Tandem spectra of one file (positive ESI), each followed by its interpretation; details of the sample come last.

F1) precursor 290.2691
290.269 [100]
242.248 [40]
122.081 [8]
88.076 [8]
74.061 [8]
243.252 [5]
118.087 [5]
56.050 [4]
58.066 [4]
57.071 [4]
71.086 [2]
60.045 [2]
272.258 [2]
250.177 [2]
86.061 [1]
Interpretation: Composition C16H36NO3+; not identified further. Retention 138 s.

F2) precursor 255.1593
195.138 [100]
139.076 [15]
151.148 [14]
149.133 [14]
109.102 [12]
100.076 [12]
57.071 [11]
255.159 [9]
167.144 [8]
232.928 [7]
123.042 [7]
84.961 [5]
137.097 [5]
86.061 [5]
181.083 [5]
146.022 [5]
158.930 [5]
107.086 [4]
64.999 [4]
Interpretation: Mass differences fit C2H4O2 to 195.138, C6H10O4 to 109.102. Likely formula C14H22O4 ([M+H]+, ion C14H23O4+). Estimated probability 0.88. Retention 138 s.

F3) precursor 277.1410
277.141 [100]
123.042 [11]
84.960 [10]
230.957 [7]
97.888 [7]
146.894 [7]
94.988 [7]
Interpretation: Composition C14H22NaO4+; not identified further. This ion alone may not settle the call. Retention 139 s.

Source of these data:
Acquired on: Q Exactive
Study design: Serum from mice infected with LCMV was profiled by untargeted LC-MS/MS using an extraction protocol with a No Phree kit.
Method: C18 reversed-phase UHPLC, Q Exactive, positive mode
Run type: blank
Data set: Lab Serum Samples - No Phree Kit 020520
